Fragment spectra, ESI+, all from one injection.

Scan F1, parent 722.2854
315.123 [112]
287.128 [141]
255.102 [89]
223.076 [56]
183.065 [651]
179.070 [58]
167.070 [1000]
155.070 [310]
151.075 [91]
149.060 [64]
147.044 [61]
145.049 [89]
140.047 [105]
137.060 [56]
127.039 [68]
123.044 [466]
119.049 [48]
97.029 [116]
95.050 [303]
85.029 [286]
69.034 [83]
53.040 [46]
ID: Small ions: 155.070 C8H11O3+, 127.039 C6H7O3+, 123.044 C7H7O2+, 97.029 C5H5O2+, 95.050 C6H7O+, 85.029 C4H5O2+. Formula candidates: C31H48NO18+, score 0.40. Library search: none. CE 27.5.

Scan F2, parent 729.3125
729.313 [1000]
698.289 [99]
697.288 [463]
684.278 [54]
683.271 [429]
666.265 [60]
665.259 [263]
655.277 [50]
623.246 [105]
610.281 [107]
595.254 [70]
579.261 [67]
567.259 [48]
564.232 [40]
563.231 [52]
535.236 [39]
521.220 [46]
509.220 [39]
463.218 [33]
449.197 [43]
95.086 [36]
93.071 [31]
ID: Mass differences fit CH4O to 697.288, C2H6O to 683.271. No formula scored well. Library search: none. CE 27.5.

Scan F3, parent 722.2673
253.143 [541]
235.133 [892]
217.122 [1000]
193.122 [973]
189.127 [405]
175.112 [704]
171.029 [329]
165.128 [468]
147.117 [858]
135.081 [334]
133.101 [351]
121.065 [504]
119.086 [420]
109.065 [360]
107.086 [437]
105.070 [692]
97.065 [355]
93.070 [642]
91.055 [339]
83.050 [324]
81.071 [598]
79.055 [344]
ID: Small ions: 165.128 C11H17O+, 147.117 C11H15+, 135.081 C9H11O+, 133.101 C10H13+, 121.065 C8H9O+, 119.086 C9H11+, 109.065 C7H9O+, 107.086 C8H11+, 105.070 C8H9+, 97.065 C6H9O+, 93.070 C7H9+, 91.055 C7H7+, 83.050 C5H7O+, 81.071 C6H9+, 79.055 C6H7+. Often a marker: 91.055 (benzyl or tropylium); isomers are possible. Formula candidates: C34H44NO16+, score 0.28. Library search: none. CE 27.5.

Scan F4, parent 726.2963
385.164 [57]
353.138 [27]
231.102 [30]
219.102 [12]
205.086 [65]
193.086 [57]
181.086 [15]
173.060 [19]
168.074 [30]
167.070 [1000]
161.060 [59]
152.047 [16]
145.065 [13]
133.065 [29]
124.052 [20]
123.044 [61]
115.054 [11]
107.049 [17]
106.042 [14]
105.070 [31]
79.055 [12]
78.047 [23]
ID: Likely formula C34H44O16 ([M+NH4]+, ion C34H48NO16+). Estimated probability 0.75. CE 27.5.
Annotated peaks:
m/z 205.086 C12H13O3+
m/z 193.086 C11H13O3+
m/z 167.070 C9H11O3+
m/z 161.060 C10H9O2+
m/z 123.044 C7H7O2+

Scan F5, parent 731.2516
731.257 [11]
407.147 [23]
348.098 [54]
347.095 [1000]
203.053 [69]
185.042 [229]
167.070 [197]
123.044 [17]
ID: Tentative composition C34H44NaO16+. Estimated probability 0.69. CE 27.5.
Annotated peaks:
m/z 731.257 C34H44NaO16+ (precursor)
m/z 347.095 C12H20NaO10+
m/z 203.053 C6H12NaO6+
m/z 185.042 C6H10NaO5+
m/z 167.070 C9H11O3+

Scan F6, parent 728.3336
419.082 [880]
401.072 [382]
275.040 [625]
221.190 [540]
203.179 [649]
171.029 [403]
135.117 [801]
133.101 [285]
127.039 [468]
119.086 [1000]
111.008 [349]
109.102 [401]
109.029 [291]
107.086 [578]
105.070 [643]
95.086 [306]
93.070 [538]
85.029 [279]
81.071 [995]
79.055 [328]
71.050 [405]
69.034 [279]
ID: Small ions: 135.117 C10H15+, 133.101 C10H13+, 127.039 C6H7O3+, 119.086 C9H11+, 111.008 C5H3O3+, 109.102 C8H13+, 109.029 C6H5O2+, 107.086 C8H11+, 105.070 C8H9+, 95.086 C7H11+, 93.070 C7H9+, 85.029 C4H5O2+, 81.071 C6H9+. No formula scored well. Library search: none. CE 27.5.

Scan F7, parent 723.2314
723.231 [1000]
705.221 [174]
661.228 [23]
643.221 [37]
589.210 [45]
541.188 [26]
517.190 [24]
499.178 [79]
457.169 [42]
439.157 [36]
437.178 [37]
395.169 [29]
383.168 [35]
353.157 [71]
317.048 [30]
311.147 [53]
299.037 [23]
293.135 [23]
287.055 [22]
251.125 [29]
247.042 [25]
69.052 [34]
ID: Mass differences fit H2O to 705.221. No formula scored well. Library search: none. CE 27.5.

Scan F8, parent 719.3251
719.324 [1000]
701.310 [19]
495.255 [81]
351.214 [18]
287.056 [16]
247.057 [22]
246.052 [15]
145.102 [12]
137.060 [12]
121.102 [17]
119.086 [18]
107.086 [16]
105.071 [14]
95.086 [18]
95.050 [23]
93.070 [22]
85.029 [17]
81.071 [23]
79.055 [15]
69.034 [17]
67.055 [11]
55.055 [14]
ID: Tentative composition C35H52NaO14+. Estimated probability 0.59. CE 27.5.
Annotated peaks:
m/z 719.324 C35H52NaO14+ (precursor)
m/z 287.056 C15H11O6+
m/z 247.057 C11H12NaO5+
m/z 145.102 C11H13+
m/z 137.060 C8H9O2+
m/z 121.102 C9H13+
m/z 119.086 C9H11+
m/z 107.086 C8H11+
m/z 105.071 C8H9+
m/z 95.086 C7H11+
m/z 95.050 C6H7O+
m/z 93.070 C7H9+
m/z 85.029 C4H5O2+
m/z 81.071 C6H9+
m/z 79.055 C6H7+
m/z 69.034 C4H5O+
m/z 67.055 C5H7+
m/z 55.055 C4H7+

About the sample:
Study organism: Platycodon grandiflorus
Acquired on: Q Exactive
Title: Reference metabolome of Platycodon grandiflorus, several tissues, redundant spectra removed
